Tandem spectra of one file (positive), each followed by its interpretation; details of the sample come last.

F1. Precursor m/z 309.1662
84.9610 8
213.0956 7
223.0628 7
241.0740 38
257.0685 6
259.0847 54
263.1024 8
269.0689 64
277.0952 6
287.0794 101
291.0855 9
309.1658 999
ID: Tentative composition C15H26NaO5+. This ion alone may not settle the call. Observed at 200 s.

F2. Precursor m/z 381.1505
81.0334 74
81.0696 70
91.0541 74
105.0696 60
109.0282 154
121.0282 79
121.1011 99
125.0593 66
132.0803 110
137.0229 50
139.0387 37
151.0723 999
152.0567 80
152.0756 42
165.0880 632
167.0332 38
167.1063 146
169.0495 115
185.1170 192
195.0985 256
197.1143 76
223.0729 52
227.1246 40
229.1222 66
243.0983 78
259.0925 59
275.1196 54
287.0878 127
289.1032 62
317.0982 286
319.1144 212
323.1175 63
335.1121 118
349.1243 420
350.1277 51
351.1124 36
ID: Ranked ion formulas (unconfirmed): C17H26NaO8+ (score 0.12, explains 89%). Mass differences fit CH4O to 349.1243. By mass alone: 169.0495 C8H9O4+, 132.0803 C9H10N+, 125.0593 C7H9O2+, 121.1011 C9H13+, 109.0282 C6H5O2+, 105.0696 C8H9+, 91.0541 C7H7+, 81.0696 C6H9+, 81.0334 C5H5O+. Observed at 198 s.

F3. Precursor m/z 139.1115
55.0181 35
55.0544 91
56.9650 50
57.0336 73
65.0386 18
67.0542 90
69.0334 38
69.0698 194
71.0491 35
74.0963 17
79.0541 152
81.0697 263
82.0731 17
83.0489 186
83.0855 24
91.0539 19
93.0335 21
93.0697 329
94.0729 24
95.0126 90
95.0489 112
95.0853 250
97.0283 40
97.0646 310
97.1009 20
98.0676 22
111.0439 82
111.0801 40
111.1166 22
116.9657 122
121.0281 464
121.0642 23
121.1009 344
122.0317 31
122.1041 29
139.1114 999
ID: Ion C9H15O+, likely [M+H]+ of C9H14O; structure open. Confidence 0.90. Observed at 197 s.
Assigned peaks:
  m/z 55.0181 C3H3O+
  m/z 55.0544 C4H7+
  m/z 57.0336 C3H5O+
  m/z 67.0542 C5H7+
  m/z 69.0334 C4H5O+
  m/z 69.0698 C5H9+
  m/z 71.0491 C4H7O+
  m/z 79.0541 C6H7+
  m/z 81.0697 C6H9+
  m/z 83.0489 C5H7O+
  m/z 83.0855 C6H11+
  m/z 91.0539 C7H7+
  m/z 93.0697 C7H9+
  m/z 95.0489 C6H7O+
  m/z 95.0853 C7H11+
  m/z 97.0646 C6H9O+
  m/z 97.1009 C7H13+
  m/z 111.0801 C7H11O+
  m/z 111.1166 C8H15+
  m/z 121.1009 C9H13+
  m/z 139.1114 C9H15O+ precursor

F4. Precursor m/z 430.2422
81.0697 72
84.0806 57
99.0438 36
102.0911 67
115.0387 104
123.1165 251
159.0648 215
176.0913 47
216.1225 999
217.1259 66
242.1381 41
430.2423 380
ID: [M+H]+ of C21H35NO8, probably COC(=O)CCC(=O)OCCN1C(C)(C)CC(OC(=O)CCC(=O)OC)CC1(C)C. Confidence 0.78. Observed at 202 s.
Assigned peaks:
  m/z 81.0697 C6H9+
  m/z 84.0806 C5H10N+ tetrahydropyridinium (piperidine type)
  m/z 102.0911 C5H12NO+
  m/z 115.0387 C5H7O3+ from *C(=O)CCC(=O)OC
  m/z 123.1165 C9H15+
  m/z 159.0648 C7H11O4+ from *CCOC(=O)CCC(=O)OC
  m/z 176.0913 C7H14NO4+
  m/z 216.1225 C10H18NO4+
  m/z 242.1381 C12H20NO4+
  m/z 430.2423 C21H36NO8+ precursor
Possible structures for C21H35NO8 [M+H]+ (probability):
  COC(=O)CCC(=O)OCCN1C(C)(C)CC(OC(=O)CCC(=O)OC)CC1(C)C, p=78%
  something else, p=22%

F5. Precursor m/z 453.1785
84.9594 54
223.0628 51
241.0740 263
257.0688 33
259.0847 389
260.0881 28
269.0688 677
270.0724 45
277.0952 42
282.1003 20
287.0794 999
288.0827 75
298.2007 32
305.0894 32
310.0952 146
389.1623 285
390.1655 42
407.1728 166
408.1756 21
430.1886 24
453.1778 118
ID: Ranked ion formulas (unconfirmed): C20H29N4O6S+ (score 0.08, explains 87%). Mass differences fit CH2O2 to 407.1728, CH2O2 + H2O to 389.1623. Observed at 198 s.

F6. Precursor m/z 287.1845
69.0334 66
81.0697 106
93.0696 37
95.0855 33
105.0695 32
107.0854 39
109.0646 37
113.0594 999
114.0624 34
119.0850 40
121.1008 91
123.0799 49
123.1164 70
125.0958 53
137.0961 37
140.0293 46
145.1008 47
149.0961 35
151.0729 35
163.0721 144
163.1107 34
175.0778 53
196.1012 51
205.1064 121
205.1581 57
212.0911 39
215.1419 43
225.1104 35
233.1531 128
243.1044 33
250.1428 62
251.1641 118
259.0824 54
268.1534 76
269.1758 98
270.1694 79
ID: Tentative composition C15H27O5+. Confidence 0.88. Observed at 201 s.
Assigned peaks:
  m/z 69.0334 C4H5O+
  m/z 81.0697 C6H9+
  m/z 113.0594 C6H9O2+
  m/z 121.1008 C9H13+
  m/z 123.0799 C8H11O+
  m/z 123.1164 C9H15+
  m/z 125.0958 C8H13O+
  m/z 145.1008 C11H13+
  m/z 205.1064 C9H17O5+
  m/z 205.1581 C14H21O+
  m/z 215.1419 C15H19O+
  m/z 233.1531 C15H21O2+
  m/z 251.1641 C15H23O3+

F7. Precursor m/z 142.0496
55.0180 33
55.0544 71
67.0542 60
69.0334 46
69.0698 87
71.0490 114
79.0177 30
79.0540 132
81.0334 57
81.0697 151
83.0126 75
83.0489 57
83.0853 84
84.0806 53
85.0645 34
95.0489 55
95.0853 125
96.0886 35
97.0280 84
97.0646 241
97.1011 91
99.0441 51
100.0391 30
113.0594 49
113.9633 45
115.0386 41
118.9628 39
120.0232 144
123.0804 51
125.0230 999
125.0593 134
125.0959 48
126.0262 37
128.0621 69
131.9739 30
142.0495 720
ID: Ion formula C6H8NO3+; adduct and structure open. This scan alone may not settle the call. Confidence 0.96. Observed at 201 s.
Assigned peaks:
  m/z 55.0544 C4H7+
  m/z 67.0542 C5H7+
  m/z 69.0334 C4H5O+
  m/z 71.0490 C4H7O+
  m/z 81.0334 C5H5O+
  m/z 83.0126 C4H3O2+
  m/z 83.0489 C5H7O+
  m/z 97.0280 C5H5O2+
  m/z 99.0441 C5H7O2+
  m/z 115.0386 C5H7O3+
  m/z 125.0230 C6H5O3+
  m/z 142.0495 C6H8NO3+ precursor

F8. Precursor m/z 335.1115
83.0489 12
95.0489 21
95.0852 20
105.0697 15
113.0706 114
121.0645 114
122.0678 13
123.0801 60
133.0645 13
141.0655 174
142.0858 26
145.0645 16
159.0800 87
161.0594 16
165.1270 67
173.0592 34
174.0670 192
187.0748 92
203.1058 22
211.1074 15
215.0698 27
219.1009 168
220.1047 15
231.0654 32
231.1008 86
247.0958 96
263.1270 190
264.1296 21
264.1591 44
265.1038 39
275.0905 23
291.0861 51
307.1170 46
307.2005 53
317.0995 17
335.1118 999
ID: Ion C17H19O7+, likely [M+H]+ of C17H18O7; structure open. This scan alone may not settle the call. Confidence 0.85. Observed at 198 s.
Assigned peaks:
  m/z 83.0489 C5H7O+
  m/z 95.0489 C6H7O+
  m/z 95.0852 C7H11+
  m/z 105.0697 C8H9+
  m/z 121.0645 C8H9O+
  m/z 123.0801 C8H11O+
  m/z 133.0645 C9H9O+
  m/z 145.0645 C10H9O+
  m/z 159.0800 C11H11O+
  m/z 161.0594 C10H9O2+
  m/z 173.0592 C11H9O2+
  m/z 174.0670 C11H10O2+•
  m/z 187.0748 C12H11O2+
  m/z 203.1058 C13H15O2+
  m/z 215.0698 C13H11O3+
  m/z 219.1009 C13H15O3+
  m/z 231.0654 C13H11O4+
  m/z 231.1008 C14H15O3+
  m/z 247.0958 C14H15O4+
  m/z 263.1270 C15H19O4+
  m/z 275.0905 C15H15O5+
  m/z 291.0861 C15H15O6+
  m/z 307.1170 C16H19O6+
  m/z 335.1118 C17H19O7+ precursor

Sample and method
Organism listed for the study: Alternaria
Instrument: Q Exactive
Sample metadata: method: C18 reverse phase, positive ESI, Q Exactive; extract: ethyl acetate
Title: Chemical and Genetic Fungal Diversity
Repository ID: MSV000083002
